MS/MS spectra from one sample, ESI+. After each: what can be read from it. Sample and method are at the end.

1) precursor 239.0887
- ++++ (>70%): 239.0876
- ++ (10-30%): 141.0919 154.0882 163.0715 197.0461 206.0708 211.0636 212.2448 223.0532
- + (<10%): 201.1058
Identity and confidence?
Best ion formula, uncertain: C10H16NaO5+. Another ion of the same compound would help confirm this. It comes off at 155 s.

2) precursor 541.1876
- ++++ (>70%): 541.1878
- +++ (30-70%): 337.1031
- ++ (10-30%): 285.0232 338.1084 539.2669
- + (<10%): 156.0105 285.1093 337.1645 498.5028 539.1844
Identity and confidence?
Best ion formula, uncertain: C23H34NaO13+. Another ion of the same compound would help confirm this. It comes off at 155 s.
Fragment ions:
- m/z 285.0232 C11H9O9+
- m/z 285.1093 C17H17O4+
- m/z 337.1031 C20H17O5+
- m/z 541.1878 C23H34NaO13+ precursor

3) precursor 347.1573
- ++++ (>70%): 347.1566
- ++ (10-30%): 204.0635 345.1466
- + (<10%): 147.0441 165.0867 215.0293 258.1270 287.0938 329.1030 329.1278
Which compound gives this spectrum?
Best ion formula, uncertain: C16H24N2NaO5+. Another ion of the same compound would help confirm this. It comes off at 156 s.

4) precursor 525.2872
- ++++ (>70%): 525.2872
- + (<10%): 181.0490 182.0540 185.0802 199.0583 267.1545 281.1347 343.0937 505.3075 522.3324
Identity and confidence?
Likely undecaethylene glycol, OCCOCCOCCOCCOCCOCCOCCOCCOCCOCCOCCO (C22H46O12, [M+Na]+). Likely class: Organooxygen compounds. Another ion of the same compound would help confirm this. It comes off at 158 s.
Fragment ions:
- m/z 181.0490 C9H9O4+
- m/z 185.0802 C9H13O4+
- m/z 199.0583 C9H11O5+
- m/z 525.2872 C22H46NaO12+ precursor

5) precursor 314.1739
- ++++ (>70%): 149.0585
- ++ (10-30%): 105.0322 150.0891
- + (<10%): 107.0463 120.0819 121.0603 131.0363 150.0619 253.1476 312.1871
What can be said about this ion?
The ion is C19H24NO3+. A better scan would help confirm this. It comes off at 159 s.
Fragment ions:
- m/z 105.0322 C7H5O+
- m/z 149.0585 C9H9O2+ loss of C10H15NO

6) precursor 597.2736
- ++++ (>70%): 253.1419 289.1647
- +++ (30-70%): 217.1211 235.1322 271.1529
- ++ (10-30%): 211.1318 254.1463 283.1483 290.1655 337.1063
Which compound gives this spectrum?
Likely formula C26H44O15 ([M+H]+, ion C26H45O15+). It comes off at 160 s.
Fragment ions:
- m/z 211.1318 C12H19O3+
- m/z 217.1211 C14H17O2+
- m/z 235.1322 C14H19O3+
- m/z 253.1419 C14H21O4+
- m/z 271.1529 C14H23O5+

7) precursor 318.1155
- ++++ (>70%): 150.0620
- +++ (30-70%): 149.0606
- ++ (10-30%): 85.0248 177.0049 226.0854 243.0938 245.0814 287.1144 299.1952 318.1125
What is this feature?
Formula: undetermined. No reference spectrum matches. It comes off at 161 s.

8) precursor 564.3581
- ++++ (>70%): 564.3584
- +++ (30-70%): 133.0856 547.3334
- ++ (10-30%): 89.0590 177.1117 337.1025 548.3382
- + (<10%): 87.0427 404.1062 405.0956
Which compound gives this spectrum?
Small ions: 133.0856 C6H13O3+, 89.0590 C4H9O2+, 87.0427 C4H7O2+. Formula: undetermined. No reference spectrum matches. It comes off at 164 s.

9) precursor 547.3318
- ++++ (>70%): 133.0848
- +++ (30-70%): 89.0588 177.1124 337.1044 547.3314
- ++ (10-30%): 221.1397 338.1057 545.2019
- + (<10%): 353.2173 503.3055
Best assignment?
Tentatively dodecaethylene glycol, OCCOCCOCCOCCOCCOCCOCCOCCOCCOCCOCCOCCO (C24H50O13, [M+H]+). Likely class: Organooxygen compounds. It comes off at 164 s.
Fragment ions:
- m/z 89.0588 C4H9O2+
- m/z 133.0848 C6H13O3+
- m/z 547.3314 C24H51O13+ precursor
Structure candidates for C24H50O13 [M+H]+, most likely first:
- dodecaethylene glycol, OCCOCCOCCOCCOCCOCCOCCOCCOCCOCCOCCOCCO 0.58
- none of these 0.42

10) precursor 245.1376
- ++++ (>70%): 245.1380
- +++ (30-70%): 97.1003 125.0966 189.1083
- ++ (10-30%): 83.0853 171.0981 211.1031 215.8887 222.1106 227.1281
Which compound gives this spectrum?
Losses from the precursor: C6H10O5 to 83.0853. Small ions: 97.1003 C7H13+, 83.0853 C6H11+. Formula: undetermined. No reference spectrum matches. It comes off at 165 s.

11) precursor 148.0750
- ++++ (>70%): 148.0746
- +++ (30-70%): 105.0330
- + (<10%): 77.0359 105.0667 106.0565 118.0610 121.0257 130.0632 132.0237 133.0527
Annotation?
Likely formula C9H9NO ([M+H]+, ion C9H10NO+). It comes off at 166 s.
Fragment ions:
- m/z 105.0330 C7H5O+ loss of C2H5N
- m/z 130.0632 C9H8N+ loss of H2O
- m/z 148.0746 C9H10NO+ precursor
Structure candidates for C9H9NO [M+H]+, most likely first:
- 2-phenyl-4,5-dihydro-1,3-oxazole, c1ccc(C2=NCCO2)cc1 0.09
- 3-methylidene-3a,4-dihydroisoindol-1-one, C=C1NC(=O)C2=CC=CCC12 0.03
- none of these 0.88

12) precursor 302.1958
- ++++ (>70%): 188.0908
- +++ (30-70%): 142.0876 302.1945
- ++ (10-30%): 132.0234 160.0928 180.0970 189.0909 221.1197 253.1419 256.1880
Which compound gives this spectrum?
Best ion formula, uncertain: C15H28NO5+. It comes off at 167 s.
Fragment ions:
- m/z 188.0908 C8H14NO4+ loss of C7H14O
- m/z 253.1419 C14H21O4+ loss of CH7NO
- m/z 256.1880 C14H26NO3+ loss of CH2O2
- m/z 302.1945 C15H28NO5+ precursor

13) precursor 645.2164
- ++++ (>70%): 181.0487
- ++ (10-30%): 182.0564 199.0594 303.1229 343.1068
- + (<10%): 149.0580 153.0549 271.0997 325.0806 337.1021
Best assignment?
Likely formula C32H36O14 ([M+H]+, ion C32H37O14+). A better scan would help confirm this. It comes off at 167 s.
Fragment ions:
- m/z 149.0580 C9H9O2+
- m/z 181.0487 C9H9O4+
- m/z 182.0564 C9H10O4+•
- m/z 199.0594 C9H11O5+
- m/z 271.0997 C9H19O9+

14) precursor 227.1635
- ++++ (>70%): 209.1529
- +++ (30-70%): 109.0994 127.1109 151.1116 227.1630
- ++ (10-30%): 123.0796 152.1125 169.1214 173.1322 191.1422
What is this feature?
Likely formula C13H22O3 ([M+H]+, ion C13H23O3+). It comes off at 167 s.
Fragment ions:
- m/z 109.0994 C8H13+ loss of C5H10O3
- m/z 123.0796 C8H11O+ loss of C5H12O2
- m/z 127.1109 C8H15O+ loss of C5H8O2
- m/z 169.1214 C10H17O2+ loss of C3H6O
- m/z 191.1422 C13H19O+ loss of 2 H2O
- m/z 209.1529 C13H21O2+ loss of H2O
- m/z 227.1630 C13H23O3+ precursor
Structure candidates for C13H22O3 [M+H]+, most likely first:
- 6,6-dimethyl-2,5,10-undecanetrione, CC(=O)CCCC(C)(C)C(=O)CCC(C)=O 0.19
- none of these 0.81

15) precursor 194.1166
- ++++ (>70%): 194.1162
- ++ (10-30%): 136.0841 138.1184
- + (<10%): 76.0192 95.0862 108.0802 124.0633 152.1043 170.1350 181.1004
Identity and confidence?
The ion is C11H16NO2+. A better scan would help confirm this. It comes off at 168 s.

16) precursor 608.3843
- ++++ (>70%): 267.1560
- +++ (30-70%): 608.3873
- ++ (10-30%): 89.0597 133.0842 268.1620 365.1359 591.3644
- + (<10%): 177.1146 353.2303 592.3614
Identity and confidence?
Tentatively HO-PEG13-OH, OCCOCCOCCOCCOCCOCCOCCOCCOCCOCCOCCOCCOCCO (C26H54O14, [M+NH4]+). It comes off at 169 s.
Fragment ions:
- m/z 89.0597 C4H9O2+
- m/z 133.0842 C6H13O3+
- m/z 267.1560 C15H23O4+
- m/z 608.3873 C26H58NO14+ precursor
Structure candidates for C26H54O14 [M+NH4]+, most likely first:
- HO-PEG13-OH, OCCOCCOCCOCCOCCOCCOCCOCCOCCOCCOCCOCCOCCO 0.66
- none of these 0.34

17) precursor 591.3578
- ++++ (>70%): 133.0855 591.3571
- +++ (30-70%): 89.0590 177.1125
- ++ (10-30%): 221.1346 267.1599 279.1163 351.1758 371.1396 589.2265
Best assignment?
Likely HO-PEG13-OH, OCCOCCOCCOCCOCCOCCOCCOCCOCCOCCOCCOCCOCCO (C26H54O14, [M+H]+). It comes off at 169 s.

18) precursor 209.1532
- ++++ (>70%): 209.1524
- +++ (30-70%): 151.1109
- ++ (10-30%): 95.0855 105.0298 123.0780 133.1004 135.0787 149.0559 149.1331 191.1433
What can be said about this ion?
The ion is C13H21O2+. It comes off at 170 s.

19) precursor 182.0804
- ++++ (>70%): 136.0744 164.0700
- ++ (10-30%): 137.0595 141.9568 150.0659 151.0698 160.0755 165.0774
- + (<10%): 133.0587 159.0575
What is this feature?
Likely formula C9H11NO3 ([M+H]+, ion C9H12NO3+). It comes off at 172 s.
Fragment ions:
- m/z 136.0744 C8H10NO+ loss of CH2O2
- m/z 137.0595 C8H9O2+ loss of CH3NO
- m/z 164.0700 C9H10NO2+ loss of H2O
- m/z 165.0774 C9H11NO2+•

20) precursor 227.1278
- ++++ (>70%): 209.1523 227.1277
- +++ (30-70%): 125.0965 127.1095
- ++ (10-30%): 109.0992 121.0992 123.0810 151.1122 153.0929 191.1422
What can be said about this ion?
Formula: undetermined. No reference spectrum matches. It comes off at 172 s.

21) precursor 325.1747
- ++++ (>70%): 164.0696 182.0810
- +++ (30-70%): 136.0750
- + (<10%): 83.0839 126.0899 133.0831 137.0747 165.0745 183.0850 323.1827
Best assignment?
Best ion formula, uncertain: C16H25N2O5+. The call may need more than this one scan. It comes off at 173 s.
Fragment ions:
- m/z 126.0899 C7H12NO+ loss of C9H13NO4
- m/z 136.0750 C8H10NO+ loss of C8H15NO4
- m/z 164.0696 C9H10NO2+ loss of C7H15NO3

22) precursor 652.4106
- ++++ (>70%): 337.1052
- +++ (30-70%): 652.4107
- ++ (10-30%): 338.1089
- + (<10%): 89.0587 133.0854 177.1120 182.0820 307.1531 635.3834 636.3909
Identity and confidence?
Best ion formula, uncertain: C28H62NO15+. A better scan would help confirm this. It comes off at 174 s.

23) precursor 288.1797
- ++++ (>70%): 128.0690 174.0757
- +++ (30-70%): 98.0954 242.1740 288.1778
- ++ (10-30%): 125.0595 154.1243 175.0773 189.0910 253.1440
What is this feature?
Likely formula C14H25NO5 ([M+H]+, ion C14H26NO5+). It comes off at 174 s.
Fragment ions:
- m/z 98.0954 C6H12N+ loss of C8H14O5
- m/z 125.0595 C7H9O2+ loss of C7H17NO3
- m/z 128.0690 C6H10NO2+ loss of C8H16O3
- m/z 174.0757 C7H12NO4+ loss of C7H14O
- m/z 242.1740 C13H24NO3+ loss of CH2O2
- m/z 288.1778 C14H26NO5+ precursor

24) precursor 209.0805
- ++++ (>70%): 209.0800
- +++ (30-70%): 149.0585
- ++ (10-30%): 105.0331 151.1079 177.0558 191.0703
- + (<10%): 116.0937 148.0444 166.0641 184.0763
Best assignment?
The ion is C11H13O4+. It comes off at 175 s.

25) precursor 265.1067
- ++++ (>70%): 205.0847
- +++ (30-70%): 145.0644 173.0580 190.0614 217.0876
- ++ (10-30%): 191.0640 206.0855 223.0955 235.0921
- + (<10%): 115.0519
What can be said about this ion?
The ion is C14H17O5+. A better scan would help confirm this. It comes off at 176 s.
Fragment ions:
- m/z 145.0644 C10H9O+ loss of C4H8O4
- m/z 173.0580 C11H9O2+ loss of C3H8O3
- m/z 190.0614 C11H10O3+•
- m/z 205.0847 C12H13O3+ loss of C2H4O2
- m/z 223.0955 C12H15O4+ loss of C2H2O

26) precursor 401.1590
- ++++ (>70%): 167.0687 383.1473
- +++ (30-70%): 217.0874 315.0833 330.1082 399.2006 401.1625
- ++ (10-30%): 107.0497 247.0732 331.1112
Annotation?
The ion is C22H25O7+. It comes off at 176 s.

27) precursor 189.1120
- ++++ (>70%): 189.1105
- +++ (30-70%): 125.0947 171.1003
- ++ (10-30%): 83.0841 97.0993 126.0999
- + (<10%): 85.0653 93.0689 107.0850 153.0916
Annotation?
Likely formula C9H16O4 ([M+H]+, ion C9H17O4+). Likely class: Fatty Acyls. A better scan would help confirm this. It comes off at 177 s.
Fragment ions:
- m/z 83.0841 C6H11+ loss of C3H6O4
- m/z 93.0689 C7H9+ loss of C2H8O4
- m/z 107.0850 C8H11+ loss of CH6O4
- m/z 125.0947 C8H13O+ loss of CH2O2 + H2O
- m/z 171.1003 C9H15O3+ loss of H2O
- m/z 189.1105 C9H17O4+ precursor
Structure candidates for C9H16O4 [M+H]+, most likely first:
- Azelaic acid, O=C(O)CCCCCCCC(=O)O 0.46
- 3-ethylheptanedioic acid, CCC(CCCC(=O)O)CC(=O)O 0.03
- 3,4-dimethylheptanedioic acid, CC(CCC(=O)O)C(C)CC(=O)O 0.03
- none of these 0.48

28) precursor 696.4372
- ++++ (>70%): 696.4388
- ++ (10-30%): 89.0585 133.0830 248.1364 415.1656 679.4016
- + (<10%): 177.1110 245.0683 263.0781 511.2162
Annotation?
Small ions: 89.0585 C4H9O2+. Formula: undetermined. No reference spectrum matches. It comes off at 177 s.

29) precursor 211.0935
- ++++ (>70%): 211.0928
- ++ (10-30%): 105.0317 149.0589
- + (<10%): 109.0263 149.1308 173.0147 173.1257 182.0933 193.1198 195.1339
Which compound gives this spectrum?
Best ion formula, uncertain: C9H16NaO4+. A better scan would help confirm this. It comes off at 178 s.

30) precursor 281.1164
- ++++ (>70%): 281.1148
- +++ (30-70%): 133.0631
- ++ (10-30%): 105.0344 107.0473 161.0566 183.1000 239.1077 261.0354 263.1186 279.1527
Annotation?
Best ion formula, uncertain: C18H17O3+. It comes off at 178 s.

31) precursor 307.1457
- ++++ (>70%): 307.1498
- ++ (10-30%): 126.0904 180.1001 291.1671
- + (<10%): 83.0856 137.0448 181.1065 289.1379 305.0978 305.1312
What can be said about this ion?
Small ions: 126.0904 C7H12NO+, 83.0856 C6H11+. Formula: undetermined. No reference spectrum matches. It comes off at 179 s.

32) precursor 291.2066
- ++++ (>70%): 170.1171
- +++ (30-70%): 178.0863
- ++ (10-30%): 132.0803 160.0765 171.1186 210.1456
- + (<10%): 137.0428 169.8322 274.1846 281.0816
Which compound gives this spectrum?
Best ion formula, uncertain: C17H27N2O2+. It comes off at 179 s.
Fragment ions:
- m/z 132.0803 C9H10N+ loss of C8H17NO2
- m/z 170.1171 C9H16NO2+ loss of C8H11N
Structure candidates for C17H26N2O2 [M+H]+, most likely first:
- CN(CCC1CNCCC1CC(=O)O)Cc1ccccc1 0.21
- none of these 0.79

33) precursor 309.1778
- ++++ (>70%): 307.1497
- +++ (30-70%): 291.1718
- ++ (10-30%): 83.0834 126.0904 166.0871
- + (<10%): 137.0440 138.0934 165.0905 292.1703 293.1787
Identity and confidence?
Small ions: 126.0904 C7H12NO+. Formula: undetermined. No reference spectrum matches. It comes off at 180 s.

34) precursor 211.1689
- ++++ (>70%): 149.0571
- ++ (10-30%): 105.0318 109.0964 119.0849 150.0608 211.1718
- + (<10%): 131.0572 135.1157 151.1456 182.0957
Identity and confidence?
Best ion formula, uncertain: C13H23O2+. Some main peaks are unassigned, so the spectrum may be mixed. It comes off at 180 s.

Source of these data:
Organism or sample type: Homo sapiens
Mass spectrometer: maXis
Material: feces
Title: Danone fermentation study
